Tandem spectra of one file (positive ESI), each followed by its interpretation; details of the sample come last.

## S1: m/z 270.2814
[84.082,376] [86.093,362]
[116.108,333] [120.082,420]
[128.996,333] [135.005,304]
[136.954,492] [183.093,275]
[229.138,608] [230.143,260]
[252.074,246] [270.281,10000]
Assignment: Ion formula probably C17H36NO+. This scan alone may not settle the call. RT 668 s.

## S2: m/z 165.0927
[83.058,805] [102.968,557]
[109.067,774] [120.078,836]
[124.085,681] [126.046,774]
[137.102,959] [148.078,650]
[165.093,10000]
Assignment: The ion is C10H13O2+. This scan alone may not settle the call. RT 669 s.

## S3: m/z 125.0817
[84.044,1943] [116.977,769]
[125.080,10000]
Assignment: Reads as inorganic or metal-containing ion. This scan alone may not settle the call. RT 673 s.

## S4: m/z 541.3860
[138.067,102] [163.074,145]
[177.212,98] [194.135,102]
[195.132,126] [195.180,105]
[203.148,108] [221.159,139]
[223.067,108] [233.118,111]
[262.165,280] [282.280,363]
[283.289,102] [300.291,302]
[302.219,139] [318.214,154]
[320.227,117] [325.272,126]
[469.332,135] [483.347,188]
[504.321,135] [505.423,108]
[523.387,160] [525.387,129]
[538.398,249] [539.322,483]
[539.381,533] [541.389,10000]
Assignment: Ion formula probably C34H53O5+. This scan alone may not settle the call. RT 674 s.

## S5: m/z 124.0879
[78.033,342][C5H4N+ loss of CH6N2] [80.050,586][C5H6N+ loss of CH4N2]
[83.060,180][C4H7N2+ loss of C2H3N] [97.074,153]
[107.066,180] [116.971,261]
[118.096,234] [124.088,10000][C6H10N3+ precursor]
Assignment: The ion is C6H10N3+. This scan alone may not settle the call. RT 677 s.

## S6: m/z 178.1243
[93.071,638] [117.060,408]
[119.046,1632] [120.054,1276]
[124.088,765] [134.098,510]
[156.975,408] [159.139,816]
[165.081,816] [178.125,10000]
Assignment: Ion formula probably C11H16NO+. This scan alone may not settle the call. RT 680 s.

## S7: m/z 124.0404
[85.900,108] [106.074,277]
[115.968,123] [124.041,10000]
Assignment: Ion formula probably C6H6NO2+. RT 680 s.

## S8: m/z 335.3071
[97.101,800][C7H13+] [107.051,1077][C7H7O+]
[112.011,646] [122.083,3262]
[124.096,707] [135.086,646]
[136.098,615] [149.109,862][C9H13N2+]
[150.128,892][C10H16N+] [161.107,492][C10H13N2+]
[253.145,769] [264.136,492]
[265.108,615] [276.277,739]
[286.130,923] [296.335,523]
[302.162,646] [307.198,892]
[317.235,554] [317.298,10000][C21H37N2+ loss of H2O]
[318.296,1508] [320.743,707]
[324.188,1108] [333.115,769]
[333.239,769] [333.267,677]
[333.322,769] [335.306,6953][C21H39N2O+ precursor]
Assignment: Ion formula probably C21H39N2O+. This scan alone may not settle the call. RT 682 s.
Chance of each structure for C21H38N2O [M+H]+: 1-(1H-imidazol-2-yl)-2-tetradecylcyclobutan-1-ol, CCCCCCCCCCCCCCC1CCC1(O)c1ncc[nH]1 (0.10); 1-(1H-imidazol-5-yl)-2-tetradecylcyclobutan-1-ol, CCCCCCCCCCCCCCC1CCC1(O)c1cnc[nH]1 (0.06); something else (0.84)

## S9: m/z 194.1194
[100.955,615] [133.106,1354]
[135.046,3784][C8H7O2+ loss of C3H9N] [136.049,585]
[137.951,1077] [172.982,523]
[178.102,523] [194.120,10000][C11H16NO2+ precursor]
Assignment: The ion is C11H16NO2+. This scan alone may not settle the call. RT 684 s.

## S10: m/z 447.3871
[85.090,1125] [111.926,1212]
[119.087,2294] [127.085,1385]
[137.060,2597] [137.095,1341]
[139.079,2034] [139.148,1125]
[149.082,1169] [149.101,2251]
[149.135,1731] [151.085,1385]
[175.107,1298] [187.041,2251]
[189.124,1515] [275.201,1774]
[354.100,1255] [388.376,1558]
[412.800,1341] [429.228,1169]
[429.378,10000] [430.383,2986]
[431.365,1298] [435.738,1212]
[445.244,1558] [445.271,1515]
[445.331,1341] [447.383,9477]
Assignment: Ion formula probably C29H51O3+. RT 687 s.

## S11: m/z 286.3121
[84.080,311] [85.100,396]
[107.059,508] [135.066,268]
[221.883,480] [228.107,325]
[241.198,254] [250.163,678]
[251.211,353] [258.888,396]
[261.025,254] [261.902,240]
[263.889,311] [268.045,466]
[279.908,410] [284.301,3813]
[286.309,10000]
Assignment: Ion formula probably C18H40NO+. This scan alone may not settle the call. RT 688 s.

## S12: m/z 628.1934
[117.094,1394][C6H13O2+] [123.117,1394][C9H15+]
[223.066,2549] [224.069,2380]
[225.042,2212][C10H9O6+] [226.045,2068]
[228.042,1082] [272.299,1250]
[279.236,1082] [283.031,1058][C8H11O11+]
[285.018,1106] [286.016,986]
[297.087,3918] [299.062,4688][C9H15O11+]
[355.071,5190] [356.077,1370]
[357.076,1010] [359.032,1562]
[371.103,10000] [372.104,1515]
[373.103,2739] [426.196,1202]
[445.110,1178] [447.124,1322]
[609.592,1034] [625.475,1322]
[626.482,1106] [626.586,4495]
Assignment: Ion formula probably C27H34NO16+. RT 690 s.

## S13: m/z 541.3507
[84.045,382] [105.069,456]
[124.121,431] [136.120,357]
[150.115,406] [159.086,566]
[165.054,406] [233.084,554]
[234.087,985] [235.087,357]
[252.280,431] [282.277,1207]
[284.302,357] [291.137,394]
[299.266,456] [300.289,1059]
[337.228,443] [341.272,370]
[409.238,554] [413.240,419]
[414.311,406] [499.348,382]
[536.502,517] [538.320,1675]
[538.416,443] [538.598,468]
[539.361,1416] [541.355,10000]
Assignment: Ion formula probably C31H50NaO6+. This ion alone may not settle the call. RT 690 s.

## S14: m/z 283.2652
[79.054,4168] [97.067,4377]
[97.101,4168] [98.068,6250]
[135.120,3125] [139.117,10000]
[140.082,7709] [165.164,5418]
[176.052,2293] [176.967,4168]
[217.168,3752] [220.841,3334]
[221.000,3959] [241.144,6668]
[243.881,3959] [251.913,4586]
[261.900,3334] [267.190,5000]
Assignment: The ion is C18H35O2+. This scan alone may not settle the call. Much of the strong signal is not assigned to this ion. RT 691 s.

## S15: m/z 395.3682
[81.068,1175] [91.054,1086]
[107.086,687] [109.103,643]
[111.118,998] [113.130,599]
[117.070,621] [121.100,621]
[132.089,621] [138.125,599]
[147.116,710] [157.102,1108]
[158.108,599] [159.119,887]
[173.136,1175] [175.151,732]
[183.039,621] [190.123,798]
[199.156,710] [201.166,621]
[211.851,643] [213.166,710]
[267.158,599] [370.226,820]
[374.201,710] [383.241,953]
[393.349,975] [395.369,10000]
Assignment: Ion formula probably C29H47+. This scan alone may not settle the call. RT 691 s.

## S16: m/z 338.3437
[83.088,314][C6H11+] [85.104,260][C6H13+]
[95.085,186][C7H11+] [97.101,474][C7H13+]
[100.074,173] [109.100,138][C8H13+]
[111.120,266] [114.092,420][C6H12NO+]
[123.119,183][C9H15+] [128.107,221][C7H14NO+]
[137.134,157][C10H17+] [139.111,167]
[149.137,272] [170.152,195]
[181.161,144][C12H21O+] [184.177,160]
[198.188,365][C12H24NO+] [226.217,189][C14H28NO+]
[240.236,215][C15H30NO+ loss of C7H14] [254.251,176][C16H32NO+ loss of C6H12]
[282.282,218][C18H36NO+ loss of C4H8] [303.307,487][C22H39+ loss of H2O + NH3]
[304.312,186] [318.302,208]
[321.317,1121][C22H41O+ loss of NH3] [322.322,292]
[336.317,359] [338.344,10000][C22H44NO+ precursor]
Assignment: A weak lead: FA 22:1 amide, C22H43NO, [M+H]+. RT 692 s.

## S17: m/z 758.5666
[101.076,127] [125.001,677][C2H6O4P+]
[137.109,107] [157.121,192]
[184.076,10000] [185.078,494]
[267.183,158] [341.328,102]
[370.706,116] [409.269,147]
[496.838,110] [525.335,104]
[525.857,124] [545.383,110]
[554.369,130] [574.898,124]
[583.904,144] [596.540,161]
[621.939,102] [698.368,102]
[728.693,113] [755.492,254]
[755.537,420] [756.519,228]
[758.566,2238]
Assignment: A weak lead: PC 34:2, C42H80NO8P, [M+H]+. RT 693 s.

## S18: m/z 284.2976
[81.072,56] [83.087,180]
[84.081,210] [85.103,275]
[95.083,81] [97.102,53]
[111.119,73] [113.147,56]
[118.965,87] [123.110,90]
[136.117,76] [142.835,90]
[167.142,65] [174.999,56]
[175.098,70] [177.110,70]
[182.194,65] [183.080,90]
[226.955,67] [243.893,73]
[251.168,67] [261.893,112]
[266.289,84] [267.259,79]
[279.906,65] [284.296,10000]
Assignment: C18H38NO+; most likely C18H37NO as [M+H]+. No structure assigned. RT 696 s.

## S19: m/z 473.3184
[133.066,693] [176.154,933]
[186.137,720] [249.069,1893]
[249.257,640] [250.068,533]
[261.153,613] [301.255,587]
[305.136,3867] [306.140,720]
[326.264,640] [326.294,667]
[327.233,800] [328.159,640]
[337.798,906] [357.182,800]
[361.192,10000][C21H30O3P+] [362.202,1893]
[363.196,533] [367.190,587]
[417.255,5601][C25H38O3P+ loss of C4H8] [418.260,720]
[419.252,1414] [423.205,640]
[457.385,773] [471.345,2747]
[471.416,613] [473.316,8135][C29H46O3P+ precursor]
Assignment: C29H46O3P+; most likely C29H45O3P as [M+H]+. No structure assigned. RT 704 s.
Chance of each structure for C29H45O3P [M+H]+: CC(C)(C)c1ccc(OP(C)(=O)Oc2ccc(C(C)(C)C)cc2C(C)(C)C)c(C(C)(C)C)c1 (0.25); bis(2,4-ditert-butylphenyl) methyl phosphite, COP(Oc1ccc(C(C)(C)C)cc1C(C)(C)C)Oc1ccc(C(C)(C)C)cc1C(C)(C)C (0.14); Cc1cc(C(C)(C)C)c(OP(O)Oc2ccc(C(C)(C)C)cc2C(C)(C)C)c(C(C)(C)C)c1 (0.11); something else (0.50)

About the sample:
Sample origin: Mus musculus
Instrument: maXis
Preparation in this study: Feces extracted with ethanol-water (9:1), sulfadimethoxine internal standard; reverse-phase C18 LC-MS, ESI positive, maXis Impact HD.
Sample: time: 11 months; genotype: Cd8a knockout; strain: C57Bl/6; health: NASH, HCC, CD8KO; method: reverse phase C18, ESI positive, maXis Impact HD; material: feces; treatment: high-fat diet; extract: ethanol-water (9:1); antibiotics: none
Title: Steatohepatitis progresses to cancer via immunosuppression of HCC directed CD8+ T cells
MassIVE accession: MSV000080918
